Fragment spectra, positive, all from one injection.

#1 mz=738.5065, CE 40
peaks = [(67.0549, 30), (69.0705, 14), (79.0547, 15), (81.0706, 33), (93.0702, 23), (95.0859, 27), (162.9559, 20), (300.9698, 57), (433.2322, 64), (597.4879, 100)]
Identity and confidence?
Ion formula C41H73NO8P+; adduct and structure open. Retention 682 s.

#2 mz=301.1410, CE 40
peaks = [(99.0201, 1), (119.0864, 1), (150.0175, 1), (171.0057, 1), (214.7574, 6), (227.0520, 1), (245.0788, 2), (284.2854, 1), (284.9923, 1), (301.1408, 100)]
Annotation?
Best ion formula, uncertain: C16H22NaO4+. Retention 681 s.

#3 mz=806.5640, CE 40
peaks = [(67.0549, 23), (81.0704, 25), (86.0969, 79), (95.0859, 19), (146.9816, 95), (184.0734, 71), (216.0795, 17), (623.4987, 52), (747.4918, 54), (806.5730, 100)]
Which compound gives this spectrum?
Ion C44H82NNaO8P+, likely [M+Na]+ of C44H82NO8P; structure open. Retention 681 s.
Assigned peaks: m/z 67.0549 C5H7+ | m/z 81.0704 C6H9+ | m/z 86.0969 C5H12N+ | m/z 95.0859 C7H11+ | m/z 146.9816 C2H5NaO4P+ | m/z 806.5730 C44H82NNaO8P+ (precursor)

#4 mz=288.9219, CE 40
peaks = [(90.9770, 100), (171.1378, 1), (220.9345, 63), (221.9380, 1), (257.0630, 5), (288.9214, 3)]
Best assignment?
Likely inorganic or metal-containing ion. Retention 681 s.

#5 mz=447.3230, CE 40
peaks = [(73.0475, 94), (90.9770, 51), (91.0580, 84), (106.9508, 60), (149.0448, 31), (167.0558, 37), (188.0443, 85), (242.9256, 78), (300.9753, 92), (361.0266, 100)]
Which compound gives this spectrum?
No confident formula. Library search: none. Retention 681 s.

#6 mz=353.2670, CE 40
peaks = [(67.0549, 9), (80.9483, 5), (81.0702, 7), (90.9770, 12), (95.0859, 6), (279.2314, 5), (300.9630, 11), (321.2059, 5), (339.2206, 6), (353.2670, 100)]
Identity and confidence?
Low-mass fragments fit 95.0859 C7H11+, 81.0702 C6H9+, 67.0549 C5H7+. No confident formula. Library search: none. Retention 682 s.

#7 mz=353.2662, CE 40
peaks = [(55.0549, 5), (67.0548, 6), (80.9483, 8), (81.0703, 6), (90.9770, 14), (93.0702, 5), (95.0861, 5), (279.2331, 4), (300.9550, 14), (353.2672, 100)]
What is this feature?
Best ion formula, uncertain: C19H38NaO4+. This scan alone may not settle the call. Retention 683 s.

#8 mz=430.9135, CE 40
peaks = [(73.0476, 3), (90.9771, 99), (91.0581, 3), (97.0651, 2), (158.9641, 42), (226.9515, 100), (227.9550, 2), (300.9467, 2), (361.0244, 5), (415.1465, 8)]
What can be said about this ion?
Likely inorganic or metal-containing ion. Retention 683 s.

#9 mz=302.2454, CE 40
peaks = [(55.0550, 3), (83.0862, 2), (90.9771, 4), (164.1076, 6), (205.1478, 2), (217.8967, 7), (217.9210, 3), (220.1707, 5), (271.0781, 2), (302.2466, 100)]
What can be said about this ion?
Low-mass fragments fit 83.0862 C6H11+, 55.0550 C4H7+. No confident formula. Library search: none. Retention 682 s.

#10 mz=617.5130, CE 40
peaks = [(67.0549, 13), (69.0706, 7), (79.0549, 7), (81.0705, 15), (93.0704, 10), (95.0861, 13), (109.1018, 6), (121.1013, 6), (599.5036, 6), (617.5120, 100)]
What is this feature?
Best ion formula, uncertain: C39H69O5+. Retention 684 s.
Assigned peaks: m/z 67.0549 C5H7+ | m/z 69.0706 C5H9+ | m/z 79.0549 C6H7+ | m/z 81.0705 C6H9+ | m/z 93.0704 C7H9+ | m/z 95.0861 C7H11+ | m/z 109.1018 C8H13+ | m/z 121.1013 C9H13+ | m/z 599.5036 C39H67O4+ | m/z 617.5120 C39H69O5+ (precursor)

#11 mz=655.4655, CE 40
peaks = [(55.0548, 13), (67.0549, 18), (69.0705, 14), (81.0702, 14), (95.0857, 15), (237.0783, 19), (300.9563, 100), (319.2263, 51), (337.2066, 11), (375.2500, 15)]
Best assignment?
Low-mass fragments fit 95.0857 C7H11+, 81.0702 C6H9+, 69.0705 C5H9+, 67.0549 C5H7+, 55.0548 C4H7+. No confident formula. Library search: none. Retention 682 s.

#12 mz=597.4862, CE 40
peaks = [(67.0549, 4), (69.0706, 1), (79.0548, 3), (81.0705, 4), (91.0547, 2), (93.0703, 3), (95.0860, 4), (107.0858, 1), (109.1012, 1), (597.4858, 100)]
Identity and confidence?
Best ion formula, uncertain: C39H65O4+. Retention 683 s.
Assigned peaks: m/z 67.0549 C5H7+ | m/z 69.0706 C5H9+ | m/z 79.0548 C6H7+ | m/z 81.0705 C6H9+ | m/z 91.0547 C7H7+ | m/z 93.0703 C7H9+ | m/z 95.0860 C7H11+ | m/z 107.0858 C8H11+ | m/z 109.1012 C8H13+ | m/z 597.4858 C39H65O4+ (precursor)

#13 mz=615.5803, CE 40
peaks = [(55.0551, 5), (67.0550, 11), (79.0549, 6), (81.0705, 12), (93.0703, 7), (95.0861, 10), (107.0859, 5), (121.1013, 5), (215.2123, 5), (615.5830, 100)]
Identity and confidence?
Tentatively CCCCCCCCCCCCCCCCCC(=O)NCCNC(=O)CCCCCCCCCCCCCCCCC or a related isomer (C38H76N2O2, [M+Na]+). This ion alone may not settle the call. The spectrum may be mixed. Retention 682 s.
Assigned peaks: m/z 55.0551 C4H7+ | m/z 67.0550 C5H7+ | m/z 79.0549 C6H7+ | m/z 81.0705 C6H9+ | m/z 93.0703 C7H9+ | m/z 95.0861 C7H11+ | m/z 107.0859 C8H11+ | m/z 121.1013 C9H13+ | m/z 215.2123 C12H27N2O+ | m/z 615.5830 C38H76N2NaO2+ (precursor)

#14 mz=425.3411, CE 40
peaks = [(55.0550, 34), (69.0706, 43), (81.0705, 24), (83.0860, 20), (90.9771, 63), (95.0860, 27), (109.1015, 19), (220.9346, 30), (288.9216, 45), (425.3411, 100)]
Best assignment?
Best ion formula, uncertain: C29H45O2+. Retention 681 s.
Assigned peaks: m/z 55.0550 C4H7+ | m/z 69.0706 C5H9+ | m/z 81.0705 C6H9+ | m/z 83.0860 C6H11+ | m/z 95.0860 C7H11+ | m/z 109.1015 C8H13+ | m/z 425.3411 C29H45O2+ (precursor)

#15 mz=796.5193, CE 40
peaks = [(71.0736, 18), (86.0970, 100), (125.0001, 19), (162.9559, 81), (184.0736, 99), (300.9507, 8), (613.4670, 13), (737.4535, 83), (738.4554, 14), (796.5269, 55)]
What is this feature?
Low-mass fragments fit 86.0970 C5H12N+. No confident formula. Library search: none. Retention 682 s.

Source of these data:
Source: Triticum aestivum
Acquired on: Thermo Q Exactive HF-X Orbitrap
Material: grain
Extract: 80% methanol
Method: positive polarity, C18
Strain: Zhengmai 7698
This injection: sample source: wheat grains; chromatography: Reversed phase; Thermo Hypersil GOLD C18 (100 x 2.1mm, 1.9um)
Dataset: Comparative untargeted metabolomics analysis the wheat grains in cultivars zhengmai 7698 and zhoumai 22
